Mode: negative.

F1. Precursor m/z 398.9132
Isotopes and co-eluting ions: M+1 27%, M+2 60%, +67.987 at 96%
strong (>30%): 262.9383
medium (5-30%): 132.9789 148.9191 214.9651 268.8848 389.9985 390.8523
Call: Likely inorganic or metal-containing ion. Estimated probability 0.80. It comes off at 22.4 min. Collision energy 25.

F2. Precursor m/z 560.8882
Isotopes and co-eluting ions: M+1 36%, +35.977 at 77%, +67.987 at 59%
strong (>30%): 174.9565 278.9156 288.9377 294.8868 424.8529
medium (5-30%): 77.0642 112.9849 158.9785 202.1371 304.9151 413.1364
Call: Likely inorganic or metal-containing ion. Estimated probability 0.80. It comes off at 22.4 min. Collision energy 25.

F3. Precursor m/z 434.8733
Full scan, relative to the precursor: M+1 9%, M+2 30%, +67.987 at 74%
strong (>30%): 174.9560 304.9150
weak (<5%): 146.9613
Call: Likely inorganic or metal-containing ion. Estimated probability 0.80. It comes off at 22.4 min. Collision energy 25.

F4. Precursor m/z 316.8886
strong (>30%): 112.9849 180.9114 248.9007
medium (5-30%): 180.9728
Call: Likely inorganic or metal-containing ion. Estimated probability 0.80. The spectrum may be mixed. It comes off at 22.4 min. Collision energy 25.

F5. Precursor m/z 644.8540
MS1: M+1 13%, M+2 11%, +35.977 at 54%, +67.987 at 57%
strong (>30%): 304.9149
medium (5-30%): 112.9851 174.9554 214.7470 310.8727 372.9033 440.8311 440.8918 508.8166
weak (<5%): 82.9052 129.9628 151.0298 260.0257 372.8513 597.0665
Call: Likely inorganic or metal-containing ion. Estimated probability 0.80. It comes off at 22.4 min. Collision energy 25.

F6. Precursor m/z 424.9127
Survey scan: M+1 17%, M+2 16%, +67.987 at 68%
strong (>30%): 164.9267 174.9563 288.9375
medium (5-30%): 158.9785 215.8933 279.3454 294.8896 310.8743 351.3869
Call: Likely inorganic or metal-containing ion. Estimated probability 0.80. It comes off at 22.4 min. Collision energy 25.

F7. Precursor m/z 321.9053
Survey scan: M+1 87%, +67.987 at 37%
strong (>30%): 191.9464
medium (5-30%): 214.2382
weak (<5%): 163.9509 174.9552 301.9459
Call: Likely inorganic or metal-containing ion. A better scan would help confirm this. Estimated probability 0.78. It comes off at 22.4 min. Collision energy 25.

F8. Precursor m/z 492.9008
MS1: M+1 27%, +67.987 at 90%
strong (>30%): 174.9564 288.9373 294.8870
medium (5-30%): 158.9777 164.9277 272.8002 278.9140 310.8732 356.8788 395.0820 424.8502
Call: Likely inorganic or metal-containing ion. Estimated probability 0.80. It comes off at 22.4 min. Collision energy 25.

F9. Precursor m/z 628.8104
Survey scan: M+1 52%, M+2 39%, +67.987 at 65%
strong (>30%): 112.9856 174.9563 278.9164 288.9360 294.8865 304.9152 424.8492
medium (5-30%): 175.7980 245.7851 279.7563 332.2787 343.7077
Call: Likely inorganic or metal-containing ion. Estimated probability 0.80. It comes off at 22.4 min. Collision energy 25.

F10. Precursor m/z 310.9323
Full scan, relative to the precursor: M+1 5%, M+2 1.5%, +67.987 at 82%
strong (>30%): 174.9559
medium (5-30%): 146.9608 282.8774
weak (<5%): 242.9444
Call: Likely inorganic or metal-containing ion. Estimated probability 0.80. It comes off at 22.4 min. Collision energy 25.

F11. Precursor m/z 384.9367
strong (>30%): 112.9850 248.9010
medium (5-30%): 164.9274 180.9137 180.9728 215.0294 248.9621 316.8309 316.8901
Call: Likely inorganic or metal-containing ion. Estimated probability 0.80. The spectrum may be mixed. It comes off at 22.4 min. Collision energy 25.

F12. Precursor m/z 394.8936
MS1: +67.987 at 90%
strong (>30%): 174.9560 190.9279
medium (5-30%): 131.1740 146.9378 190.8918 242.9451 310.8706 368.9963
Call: Likely inorganic or metal-containing ion. Estimated probability 0.80. It comes off at 22.4 min. Collision energy 25.

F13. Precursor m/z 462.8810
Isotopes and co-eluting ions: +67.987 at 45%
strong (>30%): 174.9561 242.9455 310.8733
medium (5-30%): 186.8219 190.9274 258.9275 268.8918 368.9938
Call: Likely inorganic or metal-containing ion. Estimated probability 0.80. It comes off at 22.4 min. Collision energy 25.

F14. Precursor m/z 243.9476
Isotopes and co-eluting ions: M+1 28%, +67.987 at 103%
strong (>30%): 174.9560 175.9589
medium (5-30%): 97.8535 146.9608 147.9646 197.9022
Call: Likely inorganic or metal-containing ion. Estimated probability 0.80. It comes off at 22.4 min. Collision energy 25.

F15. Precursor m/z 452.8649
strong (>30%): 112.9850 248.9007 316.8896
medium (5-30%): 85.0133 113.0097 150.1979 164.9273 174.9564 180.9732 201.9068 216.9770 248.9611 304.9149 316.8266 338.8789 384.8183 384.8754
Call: Likely inorganic or metal-containing ion. Estimated probability 0.80. The spectrum may be mixed. It comes off at 22.4 min. Collision energy 25.

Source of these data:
Organism: Homo sapiens
Instrument: ABI Sciex 6600 TripleTOF
Strain: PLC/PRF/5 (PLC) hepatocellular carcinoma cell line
Genotype: circLARP2 knockout
Material: Cultured cells
Run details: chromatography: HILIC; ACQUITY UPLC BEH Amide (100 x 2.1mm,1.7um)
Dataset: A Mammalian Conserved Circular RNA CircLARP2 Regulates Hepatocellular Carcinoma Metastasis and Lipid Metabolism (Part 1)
